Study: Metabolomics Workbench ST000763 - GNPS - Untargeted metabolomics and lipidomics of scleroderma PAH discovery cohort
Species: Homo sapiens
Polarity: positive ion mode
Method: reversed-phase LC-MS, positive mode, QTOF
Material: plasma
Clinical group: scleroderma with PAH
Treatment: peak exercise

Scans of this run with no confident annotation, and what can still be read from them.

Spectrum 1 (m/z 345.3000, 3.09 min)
57.0737 5
71.0881 5
81.0713 3
83.0870 3
85.1024 4
95.0870 5
97.1033 3
109.1019 4
123.1191 3
235.2413 2
253.2530 25 C17H33O+ loss of C3H8O3
271.2632 8 C17H35O2+ loss of C3H6O2
327.2894 100 C20H39O3+ loss of H2O
328.0105 5
328.0815 16
345.2994 32 precursor
Interpretation: A weak lead: MG 17:0, C20H40O4, [M+H]+. A better scan would help confirm this.

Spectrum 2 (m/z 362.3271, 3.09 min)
57.0729 4
71.0874 3
85.1026 2
95.0870 4
109.1027 2
123.1175 2
253.2529 23 C17H33O+ loss of C3H11NO3
271.2628 5 C17H35O2+ loss of C3H9NO2
327.2900 100 C20H39O3+ loss of H2O + NH3
345.3006 55 C20H41O4+ loss of NH3
362.3264 12 precursor
Interpretation: Probably MG 17:0, C20H40O4, as [M+NH4]+.

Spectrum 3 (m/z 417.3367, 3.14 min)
109.0989 3
119.0853 3
145.1006 7 C11H13+
147.1176 5 C11H15+
159.1193 7
161.1323 4 C12H17+
163.1485 3
173.1331 3
191.1040 3
201.1653 5
205.1210 3
205.1958 4 C15H25+
219.2118 3
227.1781 4
241.2039 6
245.1512 5
247.1670 3
255.1729 4
259.1711 4
259.2447 3
273.1926 3
353.3208 41 C26H41+ loss of CH2O2 + H2O
355.3307 3
363.3027 12
371.3237 3
381.3162 23 C27H41O+ loss of 2 H2O
399.3265 100 C27H43O2+ loss of H2O
417.3305 21
Interpretation: C27H45O3+; most likely C27H44O3 as [M+H]+. No structure assigned. Class: Steroids and steroid derivatives.
Ranked candidates for C27H44O3 [M+H]+: DHCEO, CC(C)CCCC(C)C1CCC2C3=CC(=O)C4(O)CC(O)CCC4(C)C3CCC21C (0.06); CC(C)CCCC(C)C1CCC2C3CC(=O)C4CC(=O)C(O)CC4(C)C3CCC12C (0.06); CC(C)CCCC(C)C1CCC2C3C(=O)C(=O)C4CC(O)CCC4(C)C3CCC12C (0.06); 2,22,25-trideoxyecdysone, CC(C)CCCC(C)C1CCC2(O)C3=CC(=O)C4CC(O)CCC4(C)C3CCC12C (0.05); something else (0.77)

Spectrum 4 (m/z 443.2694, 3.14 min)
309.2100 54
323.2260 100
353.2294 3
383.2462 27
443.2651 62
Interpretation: Ranked ion formulas (unconfirmed): C20H45O6P2+ (score 0.16, explains 93%). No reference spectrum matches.

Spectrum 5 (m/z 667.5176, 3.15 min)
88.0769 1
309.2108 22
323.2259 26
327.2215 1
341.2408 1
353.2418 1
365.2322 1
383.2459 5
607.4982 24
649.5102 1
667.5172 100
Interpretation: Neutral losses: C2H4O2 to 607.4982. Ranked ion formulas (unconfirmed): C38H72N2O5P+ (score 0.28, explains 96%). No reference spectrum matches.

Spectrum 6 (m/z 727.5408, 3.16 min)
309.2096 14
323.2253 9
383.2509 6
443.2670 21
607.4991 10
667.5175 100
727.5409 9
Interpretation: Neutral losses: C2H4O2 to 667.5175. Ranked ion formulas (unconfirmed): C38H81O8P2+ (score 0.20, explains 100%). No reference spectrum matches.

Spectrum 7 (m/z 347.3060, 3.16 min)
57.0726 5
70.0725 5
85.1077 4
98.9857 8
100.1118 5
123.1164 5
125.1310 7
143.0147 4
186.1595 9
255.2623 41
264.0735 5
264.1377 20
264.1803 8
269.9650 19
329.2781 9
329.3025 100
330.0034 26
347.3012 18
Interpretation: Best ion formula, uncertain: C20H44O2P+. A better scan would help confirm this.

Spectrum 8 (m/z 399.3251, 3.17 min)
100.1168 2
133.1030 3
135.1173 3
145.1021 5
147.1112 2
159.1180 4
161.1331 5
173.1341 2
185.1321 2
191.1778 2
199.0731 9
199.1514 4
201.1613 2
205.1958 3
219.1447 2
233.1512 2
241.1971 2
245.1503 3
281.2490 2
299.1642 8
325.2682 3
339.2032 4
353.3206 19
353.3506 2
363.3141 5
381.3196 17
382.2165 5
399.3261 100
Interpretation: The ion is C27H43O2+.
